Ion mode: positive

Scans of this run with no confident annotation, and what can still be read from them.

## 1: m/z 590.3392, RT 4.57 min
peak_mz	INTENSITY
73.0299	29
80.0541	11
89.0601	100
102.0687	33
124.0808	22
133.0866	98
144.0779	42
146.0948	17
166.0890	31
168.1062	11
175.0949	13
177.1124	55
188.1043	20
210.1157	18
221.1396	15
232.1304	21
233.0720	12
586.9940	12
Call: By mass alone: 133.0866 C6H13O3+, 89.0601 C4H9O2+. Often a marker: 133.0866 (polyethylene glycol unit), 89.0601 (polyethylene glycol unit); isomers are possible. No confident formula. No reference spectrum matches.

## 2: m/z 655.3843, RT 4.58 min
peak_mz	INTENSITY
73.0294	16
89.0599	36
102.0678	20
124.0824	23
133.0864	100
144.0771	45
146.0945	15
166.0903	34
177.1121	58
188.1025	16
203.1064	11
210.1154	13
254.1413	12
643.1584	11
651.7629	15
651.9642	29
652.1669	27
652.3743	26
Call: By mass alone: 144.0771 C5H10N3O2+, 89.0599 C4H9O2+, 73.0294 C3H5O2+. Often a marker: 89.0599 (polyethylene glycol unit); isomers are possible. No confident formula. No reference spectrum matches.

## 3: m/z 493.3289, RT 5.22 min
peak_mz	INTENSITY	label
105.0735	5
131.0507	5	C9H7O+
137.0607	100	C8H9O2+
138.0647	10
173.0977	4	C12H13O+
175.0757	18	C11H11O2+
184.0765	8
189.0903	16	C10H14NaO2+
205.1243	11	C13H17O2+
299.1269	12	C16H20NaO4+ (C14H26 lost)
493.3310	77	C30H46NaO4+ (precursor)
Call: Best ion formula, uncertain: C30H46NaO4+. Estimated probability 0.56.

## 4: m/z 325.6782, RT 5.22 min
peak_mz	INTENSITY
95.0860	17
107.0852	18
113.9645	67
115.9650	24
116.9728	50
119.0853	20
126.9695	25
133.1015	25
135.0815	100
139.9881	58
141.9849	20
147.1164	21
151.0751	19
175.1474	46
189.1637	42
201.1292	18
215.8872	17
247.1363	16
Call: By mass alone: 119.0853 C9H11+, 107.0852 C8H11+, 95.0860 C7H11+. No confident formula. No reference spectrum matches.

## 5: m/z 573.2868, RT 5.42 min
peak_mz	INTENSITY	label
89.0609	14
102.0683	6
124.0819	6
133.0860	29
137.0607	7	C8H9O2+
144.0770	8
166.0901	16
177.1115	11
188.1044	10
232.1291	6
277.0946	8
453.3349	22	C28H46NaO3+ (C2O4S lost)
454.3317	6
475.3184	100	C30H44NaO3+ (H2O4S lost)
476.3225	41
477.3241	7
493.3294	34	C30H46NaO4+ (SO3 lost)
494.3268	16
Call: Ion C30H46NaO7S+, likely [M+Na]+ of C30H46O7S; structure open. Estimated probability 0.84.

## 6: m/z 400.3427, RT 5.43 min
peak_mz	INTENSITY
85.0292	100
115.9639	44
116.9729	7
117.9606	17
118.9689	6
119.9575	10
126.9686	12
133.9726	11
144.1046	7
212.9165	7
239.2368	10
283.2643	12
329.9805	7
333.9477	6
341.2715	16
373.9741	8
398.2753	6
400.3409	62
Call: Mass differences fit C3H9N to 341.2715. By mass alone: 85.0292 C4H5O2+. No confident formula. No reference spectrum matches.

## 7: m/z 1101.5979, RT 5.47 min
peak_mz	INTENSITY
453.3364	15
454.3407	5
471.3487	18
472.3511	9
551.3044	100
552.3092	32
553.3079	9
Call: Best ion formula, uncertain: C60H93O14S2+. Much of the strong signal is not assigned to this ion.

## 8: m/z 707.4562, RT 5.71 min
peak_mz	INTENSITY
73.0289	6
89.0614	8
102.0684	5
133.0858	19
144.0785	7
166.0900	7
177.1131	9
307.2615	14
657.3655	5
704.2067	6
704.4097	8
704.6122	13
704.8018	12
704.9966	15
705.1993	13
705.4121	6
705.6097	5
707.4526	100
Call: By mass alone: 73.0289 C3H5O2+. No confident formula. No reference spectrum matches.

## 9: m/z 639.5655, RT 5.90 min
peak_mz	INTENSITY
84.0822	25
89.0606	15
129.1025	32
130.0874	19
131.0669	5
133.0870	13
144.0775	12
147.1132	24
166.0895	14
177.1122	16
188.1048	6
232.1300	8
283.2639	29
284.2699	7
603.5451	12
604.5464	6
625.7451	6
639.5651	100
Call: Mass differences fit 2 H2O to 603.5451. By mass alone: 147.1132 C6H15N2O2+, 133.0870 C6H13O3+, 130.0874 C6H12NO2+, 89.0606 C4H9O2+. Often a marker: 133.0870 (polyethylene glycol unit), 89.0606 (polyethylene glycol unit); isomers are possible. No confident formula. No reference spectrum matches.

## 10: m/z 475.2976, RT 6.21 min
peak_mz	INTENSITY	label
155.0110	6
251.0479	78	C12H12O4P+
252.0527	12
307.1099	100	C16H20O4P+ (C12H24 lost)
308.1149	21
363.1725	95	C20H28O4P+ (C8H16 lost)
364.1726	10
420.2340	6
473.3484	9
Call: Ion C28H44O4P+, likely [M+H]+ of C28H43O4P; structure open. Class: Organic phosphoric acids and derivatives. Estimated probability 0.90.
Candidates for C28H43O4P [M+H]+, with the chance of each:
bis(2,4-ditert-butylphenyl) hydrogen phosphate, CC(C)(C)c1ccc(OP(=O)(O)Oc2ccc(C(C)(C)C)cc2C(C)(C)C)c(C(C)(C)C)c1, p=0.30
bis(2,6-ditert-butylphenyl) hydrogen phosphate, CC(C)(C)c1cccc(C(C)(C)C)c1OP(=O)(O)Oc1c(C(C)(C)C)cccc1C(C)(C)C, p=0.07
CC(C)(C)CC(C)(C)c1ccc(OP(=O)(O)Oc2ccc(C(C)(C)CC(C)(C)C)cc2)cc1, p=0.04
bis(3,5-ditert-butylphenyl) hydrogen phosphate, CC(C)(C)c1cc(OP(=O)(O)Oc2cc(C(C)(C)C)cc(C(C)(C)C)c2)cc(C(C)(C)C)c1, p=0.03
none of these, p=0.56

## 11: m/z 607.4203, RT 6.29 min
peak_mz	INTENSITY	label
89.0600	12
102.0683	15
124.0809	8
133.0866	29
142.9390	7
144.0774	7
146.0934	9
160.0467	8
165.0919	100	C10H13O2+
166.0910	26
177.1140	8
221.1380	8
232.1277	11
431.3846	8
551.3066	8
604.3165	8
604.3627	7
605.8455	9
Call: Best ion formula, uncertain: C35H59O8+. Class: Prenol lipids. Estimated probability 0.79.

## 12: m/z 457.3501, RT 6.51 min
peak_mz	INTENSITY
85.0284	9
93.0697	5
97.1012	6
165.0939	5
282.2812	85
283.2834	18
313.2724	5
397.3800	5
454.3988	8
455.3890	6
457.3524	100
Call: By mass alone: 97.1012 C7H13+, 93.0697 C7H9+, 85.0284 C4H5O2+. No confident formula. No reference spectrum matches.

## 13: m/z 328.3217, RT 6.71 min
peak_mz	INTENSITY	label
62.0619	14
71.0872	6
81.0700	9	C6H9+
85.1020	15	C6H13+
95.0869	19	C7H11+
96.0890	5
97.1026	5
109.1015	13	C8H13+
310.3113	95	C20H40NO+ (H2O lost)
311.2957	100	C20H39O2+ (NH3 lost)
312.2973	17
328.3202	6	C20H42NO2+ (precursor)
Call: Tentatively NAE 18:0, CCCCCCCCCCCCCCCCCC(=O)NCCO or a related isomer (C20H41NO2, [M+H]+). Estimated probability 0.58.
Candidates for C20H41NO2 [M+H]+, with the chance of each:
NAE 18:0, CCCCCCCCCCCCCCCCCC(=O)NCCO, p=0.58
none of these, p=0.42

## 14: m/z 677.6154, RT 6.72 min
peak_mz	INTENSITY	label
133.0840	5
232.1300	4
350.3036	100	C20H41NNaO2+
351.3056	20
Call: Tentatively NAE 18:0, CCCCCCCCCCCCCCCCCC(=O)NCCO or a related isomer (C20H41NO2, [2M+Na]+). Class: Organonitrogen compounds. Another ion of the same compound would help confirm this. Estimated probability 0.52.

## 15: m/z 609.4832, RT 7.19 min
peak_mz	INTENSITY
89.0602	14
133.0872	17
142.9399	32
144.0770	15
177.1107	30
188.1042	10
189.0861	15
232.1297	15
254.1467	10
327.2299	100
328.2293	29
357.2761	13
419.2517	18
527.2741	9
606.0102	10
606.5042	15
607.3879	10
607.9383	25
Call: By mass alone: 144.0770 C5H10N3O2+, 133.0872 C6H13O3+, 89.0602 C4H9O2+. Often a marker: 133.0872 (polyethylene glycol unit); isomers are possible. No confident formula. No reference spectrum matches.

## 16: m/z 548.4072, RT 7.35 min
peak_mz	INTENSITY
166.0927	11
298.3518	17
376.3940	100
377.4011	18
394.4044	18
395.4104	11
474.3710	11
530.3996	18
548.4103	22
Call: Mass differences fit H2O to 530.3996. Formula candidates: C29H59NO6P+ (score 0.77, explains 59%); C31H54N3O5+ (score 0.20, explains 59%). Top candidate: [M+H]+ of C29H58NO6P. Under C29H59NO6P+: peaks explained: 530.3996 C29H57NO5P+, 474.3710 C26H53NO4P+, 394.4044 C26H52NO+, 376.3940 C26H50N+. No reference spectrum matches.

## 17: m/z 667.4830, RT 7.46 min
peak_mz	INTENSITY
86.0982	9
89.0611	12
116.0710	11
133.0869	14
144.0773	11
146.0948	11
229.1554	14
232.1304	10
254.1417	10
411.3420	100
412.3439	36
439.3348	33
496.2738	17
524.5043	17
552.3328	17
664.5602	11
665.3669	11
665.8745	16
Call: By mass alone: 144.0773 C5H10N3O2+, 133.0869 C6H13O3+, 116.0710 C5H10NO2+. No confident formula. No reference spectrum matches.

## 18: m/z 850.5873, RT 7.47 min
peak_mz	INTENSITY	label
133.0849	6
219.2101	9
224.2389	17	C15H30N+
236.2392	100	C16H30N+
237.2386	14
254.2487	13	C16H32NO+
264.2674	11
272.2599	10	C16H34NO2+
478.4643	23	C31H60NO2+
479.4614	9
490.4640	49	C32H60NO2+
491.4652	15
492.4789	8	C32H62NO2+
508.4756	71	C32H62NO3+
509.4768	29
585.4156	5
832.5802	13	C44H82NO13+ (H2O lost)
833.5794	7
Call: Tentatively the lipid Hex2Cer 32:1;O3 (C44H83NO14, [M+H]+). Estimated probability 0.84.

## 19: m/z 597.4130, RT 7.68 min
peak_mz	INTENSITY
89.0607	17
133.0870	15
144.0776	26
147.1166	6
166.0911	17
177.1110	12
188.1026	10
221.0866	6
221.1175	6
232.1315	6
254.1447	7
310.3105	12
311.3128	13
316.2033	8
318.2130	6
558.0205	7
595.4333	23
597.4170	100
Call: By mass alone: 133.0870 C6H13O3+, 89.0607 C4H9O2+. Often a marker: 133.0870 (polyethylene glycol unit), 89.0607 (polyethylene glycol unit); isomers are possible. No confident formula. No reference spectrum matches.

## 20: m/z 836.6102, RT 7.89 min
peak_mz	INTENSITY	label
173.0787	12
238.2549	8	C16H32N+
256.2638	28	C16H34NO+
257.2639	4
274.2766	14	C16H36NO2+
476.4881	7
494.4936	100	C32H64NO2+
495.4975	33
496.5028	8
512.5051	56	C32H66NO3+
513.5091	21
599.4230	8
600.4324	9	C29H62NO11+
Call: Likely the lipid Hex2Cer 32:0;O2 (C44H85NO13, [M+H]+). Estimated probability 0.72.

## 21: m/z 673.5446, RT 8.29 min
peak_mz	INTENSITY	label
135.1177	12	C10H15+
149.1329	11	C11H17+
215.1806	11	C16H23+
245.1536	16	C16H21O2+
279.2315	11
309.2598	45	C23H33+
310.2612	12
323.2744	41	C24H35+
324.2759	12
337.2531	34	C24H33O+
341.2844	54	C24H37O+
342.2881	13
355.2639	100	C24H35O2+
356.2673	26
357.2761	16
416.3171	94
417.3178	29
494.4947	13
Call: Tentatively CCCCCCCCC=CCCCCCCCC(=O)OC1CCC2(C)C(C1)CC(O)C1C2CC(O)C2(C)C(C(C)CCC(=O)O)CCC12 or a related isomer (C42H72O6, [M+H]+). A better scan would help confirm this. Estimated probability 0.64.

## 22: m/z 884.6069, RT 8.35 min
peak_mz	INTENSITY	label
266.2853	4	C18H36N+
272.2600	6	C16H34NO2+
284.2956	7	C18H38NO+
285.3002	3
520.5112	4
521.5126	3
538.5208	44	C34H68NO3+
539.5227	33	C38H67O+
540.5259	8
556.5293	24
557.5334	23	C38H69O2+
558.5367	8
884.6060	100	C46H87NNaO13+ (precursor)
Call: Tentatively the lipid Hex2Cer 34:1;O2 (C46H87NO13, [M+Na]+). Another ion of the same compound would help confirm this. Estimated probability 0.55.

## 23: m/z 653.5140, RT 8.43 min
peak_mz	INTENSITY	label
131.0866	6	C10H11+
133.1011	7	C10H13+
135.1172	6	C10H15+
145.1013	12	C11H13+
147.1179	12	C11H15+
159.1171	10	C12H15+
161.1332	8	C12H17+
187.1509	6
199.1492	9	C15H19+
207.1384	6	C13H19O2+
213.1627	8
245.1545	13	C16H21O2+
247.1700	12	C16H23O2+
309.2589	17	C23H33+
337.2529	14	C24H33O+
355.2636	100	C24H35O2+
356.2669	22
653.5110	9	C42H69O5+ (precursor)
Call: Ion C42H69O5+, likely [M+H]+ of C42H68O5; structure open. Estimated probability 0.88.
Candidates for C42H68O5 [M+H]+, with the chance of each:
CCCCCC=CCC=CCCCCCCCC(=O)OC1CCC2(C)C(CCC3C2CC(=O)C2(C)C(C(C)CCC(=O)O)CCC32)C1 (in silico), p=0.21
none of these, p=0.79

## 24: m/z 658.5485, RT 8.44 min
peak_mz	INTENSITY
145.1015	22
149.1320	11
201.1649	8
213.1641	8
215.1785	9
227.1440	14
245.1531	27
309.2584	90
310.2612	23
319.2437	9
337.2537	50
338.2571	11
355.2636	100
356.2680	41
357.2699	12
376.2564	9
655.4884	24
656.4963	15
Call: Best ion formula, uncertain: C42H73O5+. What was isolated is the M+1 isotope of that ion. Estimated probability 0.64.

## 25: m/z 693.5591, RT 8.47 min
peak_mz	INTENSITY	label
158.0821	8	C7H12NO3+
201.1641	23	C15H21+
215.1806	12	C16H23+
238.1465	7
321.2596	12	C24H33+
323.2705	10	C19H35N2O2+
326.3046	16
339.2675	27
341.2846	12	C24H37O+
355.2643	11	C24H35O2+
414.3003	69	C19H45NO6P+
415.3058	16
416.3152	24
522.5244	20	C34H68NO2+ (C3H10NO5P lost)
552.5355	100	C35H70NO3+ (C2H8NO4P lost)
553.5383	45
554.5472	7
693.5654	29	C37H78N2O7P+ (precursor)
Call: Likely the lipid PE-Cer 35:0;O3 (C37H77N2O7P, [M+H]+). A better scan would help confirm this. Estimated probability 0.82.
